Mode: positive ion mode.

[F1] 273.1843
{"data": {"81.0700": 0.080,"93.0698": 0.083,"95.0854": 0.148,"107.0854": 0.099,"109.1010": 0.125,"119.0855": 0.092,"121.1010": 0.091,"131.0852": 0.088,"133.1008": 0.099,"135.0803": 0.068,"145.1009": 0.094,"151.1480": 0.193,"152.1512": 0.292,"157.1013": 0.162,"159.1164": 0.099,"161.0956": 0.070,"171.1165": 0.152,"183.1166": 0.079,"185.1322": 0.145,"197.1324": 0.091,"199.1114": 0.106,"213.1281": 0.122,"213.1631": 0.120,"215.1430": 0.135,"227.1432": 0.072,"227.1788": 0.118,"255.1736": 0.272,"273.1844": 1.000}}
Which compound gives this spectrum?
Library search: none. Formula: undetermined. Low-mass fragments fit 171.1165 C13H15+, 159.1164 C12H15+, 157.1013 C12H13+, 151.1480 C11H19+, 135.0803 C9H11O+, 131.0852 C10H11+, 121.1010 C9H13+, 119.0855 C9H11+, 109.1010 C8H13+, 107.0854 C8H11+, 95.0854 C7H11+, 93.0698 C7H9+, 81.0700 C6H9+. Retention time: 9.8 min.

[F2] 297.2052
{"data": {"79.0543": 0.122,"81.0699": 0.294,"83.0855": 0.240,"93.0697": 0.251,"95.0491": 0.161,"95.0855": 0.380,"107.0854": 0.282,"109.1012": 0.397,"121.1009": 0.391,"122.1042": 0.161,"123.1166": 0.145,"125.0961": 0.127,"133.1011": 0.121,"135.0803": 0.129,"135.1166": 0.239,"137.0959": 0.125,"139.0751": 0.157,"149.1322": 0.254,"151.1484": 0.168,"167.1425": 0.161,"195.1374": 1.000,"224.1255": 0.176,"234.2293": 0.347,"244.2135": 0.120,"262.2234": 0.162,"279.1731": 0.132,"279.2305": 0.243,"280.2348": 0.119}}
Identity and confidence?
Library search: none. Formula: undetermined. Low-mass fragments fit 151.1484 C11H19+, 149.1322 C11H17+, 137.0959 C9H13O+, 135.1166 C10H15+, 135.0803 C9H11O+, 125.0961 C8H13O+, 123.1166 C9H15+, 121.1009 C9H13+, 109.1012 C8H13+, 107.0854 C8H11+, 95.0855 C7H11+, 95.0491 C6H7O+, 93.0697 C7H9+, 83.0855 C6H11+, 81.0699 C6H9+, 79.0543 C6H7+. Retention time: 10.3 min.

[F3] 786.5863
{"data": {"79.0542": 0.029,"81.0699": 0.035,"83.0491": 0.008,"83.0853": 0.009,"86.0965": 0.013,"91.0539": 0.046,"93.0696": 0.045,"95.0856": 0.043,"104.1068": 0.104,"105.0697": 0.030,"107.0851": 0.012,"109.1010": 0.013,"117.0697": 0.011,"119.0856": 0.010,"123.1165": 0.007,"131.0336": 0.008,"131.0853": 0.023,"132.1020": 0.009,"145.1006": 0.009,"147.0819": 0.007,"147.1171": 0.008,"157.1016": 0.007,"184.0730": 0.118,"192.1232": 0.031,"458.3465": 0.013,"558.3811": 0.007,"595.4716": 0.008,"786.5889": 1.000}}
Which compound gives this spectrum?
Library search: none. Formula: undetermined. Low-mass fragments fit 157.1016 C12H13+, 147.1171 C11H15+, 132.1020 C6H14NO2+, 131.0853 C10H11+, 123.1165 C9H15+, 119.0856 C9H11+, 117.0697 C9H9+, 109.1010 C8H13+, 107.0851 C8H11+, 105.0697 C8H9+, 104.1068 C5H14NO+, 95.0856 C7H11+, 93.0696 C7H9+, 91.0539 C7H7+, 86.0965 C5H12N+, 83.0853 C6H11+, 83.0491 C5H7O+, 81.0699 C6H9+, 79.0542 C6H7+. Retention time: 10.7 min.

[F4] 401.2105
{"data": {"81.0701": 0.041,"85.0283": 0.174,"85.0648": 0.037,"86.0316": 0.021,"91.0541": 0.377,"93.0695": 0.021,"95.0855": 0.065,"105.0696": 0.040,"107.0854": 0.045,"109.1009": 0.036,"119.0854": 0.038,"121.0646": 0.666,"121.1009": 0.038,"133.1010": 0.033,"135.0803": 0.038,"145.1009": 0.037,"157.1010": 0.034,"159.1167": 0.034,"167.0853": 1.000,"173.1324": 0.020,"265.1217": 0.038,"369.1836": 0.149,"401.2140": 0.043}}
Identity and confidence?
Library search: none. Formula: undetermined. Low-mass fragments fit 121.0646 C8H9O+, 95.0855 C7H11+, 91.0541 C7H7+, 85.0283 C4H5O2+. Retention time: 10.9 min.

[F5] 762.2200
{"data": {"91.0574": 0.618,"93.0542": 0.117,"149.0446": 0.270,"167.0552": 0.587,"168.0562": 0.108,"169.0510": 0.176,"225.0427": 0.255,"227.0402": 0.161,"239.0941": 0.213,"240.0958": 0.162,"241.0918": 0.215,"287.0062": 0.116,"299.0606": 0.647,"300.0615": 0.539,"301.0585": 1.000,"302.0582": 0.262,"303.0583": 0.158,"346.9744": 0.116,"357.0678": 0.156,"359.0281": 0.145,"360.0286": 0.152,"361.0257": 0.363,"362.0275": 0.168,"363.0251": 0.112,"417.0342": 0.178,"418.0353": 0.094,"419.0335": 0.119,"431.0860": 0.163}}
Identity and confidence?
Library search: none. Formula: undetermined. Low-mass fragments fit 93.0542 C3H9O3+. Retention time: 11.0 min.

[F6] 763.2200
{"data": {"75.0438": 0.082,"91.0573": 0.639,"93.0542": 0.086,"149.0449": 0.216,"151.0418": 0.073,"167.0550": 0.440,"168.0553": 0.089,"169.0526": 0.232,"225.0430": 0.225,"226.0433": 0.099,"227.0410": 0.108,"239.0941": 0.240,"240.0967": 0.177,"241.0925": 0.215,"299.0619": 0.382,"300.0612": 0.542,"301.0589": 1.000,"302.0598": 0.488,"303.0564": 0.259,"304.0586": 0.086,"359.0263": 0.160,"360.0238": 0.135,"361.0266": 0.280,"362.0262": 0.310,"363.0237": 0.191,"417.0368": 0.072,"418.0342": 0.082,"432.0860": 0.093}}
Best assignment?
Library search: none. Formula: undetermined. Low-mass fragments fit 93.0542 C3H9O3+, 75.0438 C3H7O2+. Retention time: 11.2 min.

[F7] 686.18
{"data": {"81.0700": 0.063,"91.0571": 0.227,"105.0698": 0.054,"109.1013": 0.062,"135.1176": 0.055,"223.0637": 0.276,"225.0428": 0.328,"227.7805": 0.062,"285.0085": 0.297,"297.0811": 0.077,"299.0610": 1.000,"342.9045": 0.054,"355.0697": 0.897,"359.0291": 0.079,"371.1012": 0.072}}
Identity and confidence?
Likely siloxane background ion. Retention time: 11.3 min.
